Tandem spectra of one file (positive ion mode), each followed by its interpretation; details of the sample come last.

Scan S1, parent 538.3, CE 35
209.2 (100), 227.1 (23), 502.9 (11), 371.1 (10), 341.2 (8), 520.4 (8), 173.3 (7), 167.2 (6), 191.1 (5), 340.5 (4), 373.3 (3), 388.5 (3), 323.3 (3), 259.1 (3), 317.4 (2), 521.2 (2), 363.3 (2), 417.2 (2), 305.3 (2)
Best ion formula, uncertain: C24H44NO12+. The call may need more than this one scan. Retention time: 25.1 min.

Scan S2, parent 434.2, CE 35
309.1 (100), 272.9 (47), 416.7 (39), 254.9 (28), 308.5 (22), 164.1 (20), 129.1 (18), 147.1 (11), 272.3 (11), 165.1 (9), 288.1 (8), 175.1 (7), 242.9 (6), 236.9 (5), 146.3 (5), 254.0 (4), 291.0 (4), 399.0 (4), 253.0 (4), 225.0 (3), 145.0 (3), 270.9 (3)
Best ion formula, uncertain: C19H32NO10+. The call may need more than this one scan. Retention time: 25.4 min.

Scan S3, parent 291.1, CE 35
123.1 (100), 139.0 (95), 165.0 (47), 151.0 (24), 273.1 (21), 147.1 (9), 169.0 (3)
Best ion formula, uncertain: C15H15O6+. The call may need more than this one scan. Retention time: 26.3 min.

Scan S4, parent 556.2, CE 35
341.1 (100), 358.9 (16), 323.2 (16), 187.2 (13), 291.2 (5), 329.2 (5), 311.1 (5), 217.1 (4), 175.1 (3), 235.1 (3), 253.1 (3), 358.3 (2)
Best ion formula, uncertain: C26H38NO12+. The call may need more than this one scan. (p = 0.60). Retention time: 24.8 min.

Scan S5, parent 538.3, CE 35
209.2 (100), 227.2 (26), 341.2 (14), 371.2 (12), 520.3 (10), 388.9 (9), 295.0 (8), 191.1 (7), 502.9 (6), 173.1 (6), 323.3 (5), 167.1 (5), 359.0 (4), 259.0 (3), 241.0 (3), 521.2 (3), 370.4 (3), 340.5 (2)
Best ion formula, uncertain: C24H44NO12+. The call may need more than this one scan. (p = 0.59). Retention time: 25.0 min.

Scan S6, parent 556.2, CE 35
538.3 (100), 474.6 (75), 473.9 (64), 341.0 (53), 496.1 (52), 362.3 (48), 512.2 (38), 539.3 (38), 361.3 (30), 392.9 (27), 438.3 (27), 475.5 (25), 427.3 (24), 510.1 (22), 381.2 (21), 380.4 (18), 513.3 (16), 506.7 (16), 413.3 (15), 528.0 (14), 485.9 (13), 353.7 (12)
Best ion formula, uncertain: C26H38NO12+. The call may need more than this one scan. Retention time: 25.9 min.

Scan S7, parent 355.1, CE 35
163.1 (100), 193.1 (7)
Best ion formula, uncertain: C16H19O9+. The call may need more than this one scan. Retention time: 25.5 min.

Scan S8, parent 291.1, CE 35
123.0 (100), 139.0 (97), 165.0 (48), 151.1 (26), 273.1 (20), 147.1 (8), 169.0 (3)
Best ion formula, uncertain: C15H15O6+. The call may need more than this one scan. Retention time: 26.4 min.

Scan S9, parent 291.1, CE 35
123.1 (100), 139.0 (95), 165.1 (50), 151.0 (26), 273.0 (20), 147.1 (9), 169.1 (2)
Best ion formula, uncertain: C15H15O6+. The call may need more than this one scan. Retention time: 26.4 min.

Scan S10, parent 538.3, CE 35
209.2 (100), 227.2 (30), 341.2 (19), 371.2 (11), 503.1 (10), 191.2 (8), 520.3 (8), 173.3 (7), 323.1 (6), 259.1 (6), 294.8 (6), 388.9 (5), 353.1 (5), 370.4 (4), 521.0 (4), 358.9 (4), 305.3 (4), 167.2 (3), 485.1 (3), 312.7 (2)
Best ion formula, uncertain: C24H44NO12+. The call may need more than this one scan. Retention time: 25.0 min.

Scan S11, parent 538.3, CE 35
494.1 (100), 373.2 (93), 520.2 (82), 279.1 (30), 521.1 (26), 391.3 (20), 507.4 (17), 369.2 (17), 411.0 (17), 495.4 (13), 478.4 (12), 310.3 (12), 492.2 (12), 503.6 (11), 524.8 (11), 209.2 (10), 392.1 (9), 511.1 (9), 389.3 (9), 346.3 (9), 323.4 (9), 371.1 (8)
Best ion formula, uncertain: C24H44NO12+. The call may need more than this one scan. Retention time: 25.2 min.

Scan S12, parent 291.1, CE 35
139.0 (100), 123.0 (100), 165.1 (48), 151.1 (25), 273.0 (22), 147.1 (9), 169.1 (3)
Best ion formula, uncertain: C15H15O6+. The call may need more than this one scan. (p = 0.78). Retention time: 26.4 min.
Candidates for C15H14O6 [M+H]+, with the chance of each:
  epicatechin, Oc1cc(O)c2c(c1)OC(c1ccc(O)c(O)c1)C(O)C2, p=0.44
  other, p=0.56

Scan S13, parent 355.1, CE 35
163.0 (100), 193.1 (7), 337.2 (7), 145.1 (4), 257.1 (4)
Best ion formula, uncertain: C16H19O9+. The call may need more than this one scan. Retention time: 25.8 min.

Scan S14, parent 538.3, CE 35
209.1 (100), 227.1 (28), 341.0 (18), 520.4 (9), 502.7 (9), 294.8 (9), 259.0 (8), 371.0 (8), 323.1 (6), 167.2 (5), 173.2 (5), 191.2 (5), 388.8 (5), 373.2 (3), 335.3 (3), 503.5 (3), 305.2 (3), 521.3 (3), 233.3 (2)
Best ion formula, uncertain: C24H44NO12+. The call may need more than this one scan. Retention time: 25.0 min.

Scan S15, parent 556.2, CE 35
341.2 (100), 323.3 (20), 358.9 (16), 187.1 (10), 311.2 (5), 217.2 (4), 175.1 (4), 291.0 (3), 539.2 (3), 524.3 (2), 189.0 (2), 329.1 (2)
Best ion formula, uncertain: C26H38NO12+. The call may need more than this one scan. (p = 0.67). Retention time: 24.9 min.

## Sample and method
Study organism: Eucommia ulmoides
Instrument: LTQ-FT (Thermo Fisher Scientific)
Sample metadata: organism: Eucommia ulmoides; tissue: leaf; isolate: KDRI2022_SE33_EU0001
Project: Eucommia ulmoides leaf metabolite analysis
